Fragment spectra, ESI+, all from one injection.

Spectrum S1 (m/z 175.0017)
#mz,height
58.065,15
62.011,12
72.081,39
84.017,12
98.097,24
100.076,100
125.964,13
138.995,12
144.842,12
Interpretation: Best ion formula, uncertain: C5H4KN4O+. This ion alone may not settle the call. Some main peaks are unassigned, so the spectrum may be mixed. The spectrum may be mixed. Elutes at 5.6 min. CE 35.

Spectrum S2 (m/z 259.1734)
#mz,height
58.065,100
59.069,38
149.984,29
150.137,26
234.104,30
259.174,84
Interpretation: Ion formula C13H24NO4+; adduct and structure open. What was isolated is the M+1 isotope of that ion. Elutes at 5.7 min. CE 35.

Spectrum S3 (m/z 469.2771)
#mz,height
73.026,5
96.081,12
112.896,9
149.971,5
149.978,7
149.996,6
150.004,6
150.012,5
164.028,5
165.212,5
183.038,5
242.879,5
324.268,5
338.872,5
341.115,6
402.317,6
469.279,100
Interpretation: Best ion formula, uncertain: C21H37N6O6+. A better scan would help confirm this. Elutes at 5.9 min. CE 35.

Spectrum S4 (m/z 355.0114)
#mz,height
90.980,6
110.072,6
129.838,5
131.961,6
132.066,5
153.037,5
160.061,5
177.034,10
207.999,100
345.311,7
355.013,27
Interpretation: Candidate ion formulas, none certain: C10H12KN4O6S+ (score 0.10, explains 77%). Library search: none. The spectrum may be mixed. Elutes at 6.0 min. CE 35.

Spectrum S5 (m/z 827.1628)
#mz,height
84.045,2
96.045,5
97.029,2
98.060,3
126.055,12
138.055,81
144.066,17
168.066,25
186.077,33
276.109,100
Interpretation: No formula scored well. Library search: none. Elutes at 6.1 min. CE 35.

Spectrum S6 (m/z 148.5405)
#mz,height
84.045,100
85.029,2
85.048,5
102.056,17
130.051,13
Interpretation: No formula scored well. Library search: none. The spectrum may be mixed. Elutes at 6.1 min. CE 35.

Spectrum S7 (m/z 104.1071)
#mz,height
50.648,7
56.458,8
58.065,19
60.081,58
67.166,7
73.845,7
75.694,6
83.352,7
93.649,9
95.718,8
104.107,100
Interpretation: Choline, C[N+](C)(C)CCO; C5H14NO, [M]+. No standard was run. Class: Organonitrogen compounds. Elutes at 6.1 min. CE 35.
Chance of each structure for C5H14NO [M]+: 0.93 Choline, C[N+](C)(C)CCO; 0.07 something else
Peaks: 104.107 = precursor; 60.081 = C3H10N+ protonated trimethylamine; 58.065 = C3H8N+ dimethyliminium

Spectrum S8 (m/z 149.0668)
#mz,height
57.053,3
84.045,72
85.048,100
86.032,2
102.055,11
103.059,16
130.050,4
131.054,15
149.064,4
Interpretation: No formula scored well. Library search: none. Elutes at 6.1 min. CE 35.

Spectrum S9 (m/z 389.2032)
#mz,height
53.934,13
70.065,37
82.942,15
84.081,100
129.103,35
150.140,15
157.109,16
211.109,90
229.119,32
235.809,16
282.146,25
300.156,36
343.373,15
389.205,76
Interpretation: Best ion formula, uncertain: C16H29N4O7+. Elutes at 6.2 min. CE 35.
Chance of each structure for C16H28N4O7 [M+H]+: 0.10 CC(NC(=O)C(C)NC(=O)C(N)CCCCNC(=O)CCC(=O)O)C(=O)O (in silico); 0.04 CC(N)C(=O)NC(CCCCNC(=O)CCC(=O)O)C(=O)NC(C)C(=O)O (in silico); 0.86 something else
Peaks: 389.205 = precursor; 300.156 = C13H22N3O5+; 282.146 = C13H20N3O4+; 229.119 = C10H17N2O4+; 211.109 = C10H15N2O3+; 157.109 = C6H13N4O+; 129.103 = C6H13N2O+; 84.081 = C5H10N+; 70.065 = C4H8N+

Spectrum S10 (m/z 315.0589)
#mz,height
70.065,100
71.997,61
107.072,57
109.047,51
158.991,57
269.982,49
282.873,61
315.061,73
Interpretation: Ion formula C10H16KN2O7+; adduct and structure open. This ion alone may not settle the call. Elutes at 6.2 min. CE 35.

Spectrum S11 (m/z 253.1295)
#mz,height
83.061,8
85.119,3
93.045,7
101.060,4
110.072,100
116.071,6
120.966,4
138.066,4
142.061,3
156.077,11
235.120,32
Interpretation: Tentatively Histidylproline, NC(Cc1c[nH]cn1)C(=O)N1CCCC1C(=O)O or a related isomer (C11H16N4O3, [M+H]+). Class: Carboxylic acids and derivatives. Elutes at 6.2 min. CE 35.
Chance of each structure for C11H16N4O3 [M+H]+: 0.54 Histidylproline, NC(Cc1c[nH]cn1)C(=O)N1CCCC1C(=O)O; 0.03 Pro-His, O=C(O)C(Cc1cnc[nH]1)NC(=O)C1CCCN1; 0.43 something else
Peaks: 235.120 = C11H15N4O2+; 156.077 = C6H10N3O2+; 116.071 = C5H10NO2+; 110.072 = C5H8N3+; 93.045 = C5H5N2+; 83.061 = C4H7N2+

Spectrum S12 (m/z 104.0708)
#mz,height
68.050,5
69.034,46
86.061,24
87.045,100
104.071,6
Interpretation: [M+H]+ of C4H9NO2, probably gamma-Aminobutyric acid, NCCCC(=O)O. Elutes at 6.3 min. CE 35.
Chance of each structure for C4H9NO2 [M+H]+: 0.75 gamma-Aminobutyric acid, NCCCC(=O)O; 0.25 something else
Peaks: 104.071 = precursor; 87.045 = C4H7O2+; 86.061 = C4H8NO+; 69.034 = C4H5O+; 68.050 = C4H6N+

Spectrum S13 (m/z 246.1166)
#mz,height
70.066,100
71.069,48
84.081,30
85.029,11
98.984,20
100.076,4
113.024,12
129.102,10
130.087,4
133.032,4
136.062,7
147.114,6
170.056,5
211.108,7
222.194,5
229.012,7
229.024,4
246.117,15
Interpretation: Tentatively Prolylglutamic acid, O=C(O)CCC(NC(=O)C1CCCN1)C(=O)O or a related isomer (C10H16N2O5, [M+H]+). Class: Carboxylic acids and derivatives. What was isolated is the M+1 isotope of that ion. Elutes at 6.3 min. CE 35.

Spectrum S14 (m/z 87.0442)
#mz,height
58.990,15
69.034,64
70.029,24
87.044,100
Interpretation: C4H7O2+; most likely C4H6O2 as [M+H]+. No structure assigned. Elutes at 6.3 min. CE 35.
Chance of each structure for C4H6O2 [M+H]+: 0.34 Crotonic acid, CC=CC(=O)O; 0.04 2-hydroxy-2-methylcyclopropan-1-one, CC1(O)CC1=O; 0.04 beta-Butyrolactone, CC1CC(=O)O1; 0.58 something else
Peaks: 87.044 = precursor; 69.034 = C4H5O+

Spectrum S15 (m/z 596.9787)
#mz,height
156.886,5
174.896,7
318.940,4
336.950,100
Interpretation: Likely inorganic or metal-containing ion. Elutes at 6.4 min. CE 35.

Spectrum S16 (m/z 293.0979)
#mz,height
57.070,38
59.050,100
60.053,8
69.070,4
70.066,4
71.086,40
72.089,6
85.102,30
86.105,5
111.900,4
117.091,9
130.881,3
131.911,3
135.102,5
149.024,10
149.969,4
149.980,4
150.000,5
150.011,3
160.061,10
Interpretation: [M+H]+ of C10H16N2O8, probably EDTA, O=C(O)CN(CCN(CC(=O)O)CC(=O)O)CC(=O)O. Class: Carboxylic acids and derivatives. Elutes at 6.4 min. CE 35.
Chance of each structure for C10H16N2O8 [M+H]+: 0.72 EDTA, O=C(O)CN(CCN(CC(=O)O)CC(=O)O)CC(=O)O; 0.05 O=CC(O)N(CCN(CC(=O)O)CC(=O)O)CC(=O)O; 0.04 O=COCN(CCN(COC=O)CC(=O)O)CC(=O)O; 0.03 C=COON(CCN(CC(=O)O)CC(=O)O)OOC=C; 0.16 something else
Peaks: 160.061 = C6H10NO4+ (*CCN(CC(=O)O)CC(=O)O); 149.024 = C8H5O3+; 135.102 = C6H15O3+; 117.091 = C6H13O2+; 85.102 = C6H13+; 71.086 = C5H11+; 59.050 = C3H7O+; 57.070 = C4H9+

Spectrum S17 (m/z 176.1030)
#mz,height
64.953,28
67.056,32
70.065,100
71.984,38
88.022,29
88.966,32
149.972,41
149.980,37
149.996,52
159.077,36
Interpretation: C6H14N3O3+; most likely C6H13N3O3 as [M+H]+. No structure assigned. Some main peaks are unassigned, so the spectrum may be mixed. Elutes at 6.5 min. CE 35.

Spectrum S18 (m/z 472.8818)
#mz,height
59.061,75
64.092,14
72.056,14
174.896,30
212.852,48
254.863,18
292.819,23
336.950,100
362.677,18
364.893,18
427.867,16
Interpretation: Likely inorganic or metal-containing ion. Elutes at 6.6 min. CE 35.

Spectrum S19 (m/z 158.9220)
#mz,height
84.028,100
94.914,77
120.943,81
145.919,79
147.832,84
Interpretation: Likely inorganic or metal-containing ion. Elutes at 6.7 min. CE 35.

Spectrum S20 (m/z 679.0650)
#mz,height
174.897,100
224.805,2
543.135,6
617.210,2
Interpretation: Likely inorganic or metal-containing ion. Elutes at 6.7 min. CE 35.

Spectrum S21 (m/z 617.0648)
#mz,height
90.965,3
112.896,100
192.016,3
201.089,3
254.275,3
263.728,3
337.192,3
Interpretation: Likely inorganic or metal-containing ion. Elutes at 6.7 min. CE 35.

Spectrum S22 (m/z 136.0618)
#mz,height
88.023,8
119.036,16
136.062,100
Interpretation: Ion formula C5H6N5+; adduct and structure open. A better scan would help confirm this. Elutes at 7.0 min. CE 35.
Peaks: 136.062 = precursor; 119.036 = C5H3N4+

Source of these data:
Sample origin: Vibrio cholerae
Instrument: Thermo Fusion Orbitrap
Study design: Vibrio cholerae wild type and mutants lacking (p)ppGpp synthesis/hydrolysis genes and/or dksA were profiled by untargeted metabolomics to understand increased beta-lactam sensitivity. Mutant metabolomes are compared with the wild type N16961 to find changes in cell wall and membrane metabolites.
Material: bacterial cells
Method: hilic pos
Strain: N16961 background
This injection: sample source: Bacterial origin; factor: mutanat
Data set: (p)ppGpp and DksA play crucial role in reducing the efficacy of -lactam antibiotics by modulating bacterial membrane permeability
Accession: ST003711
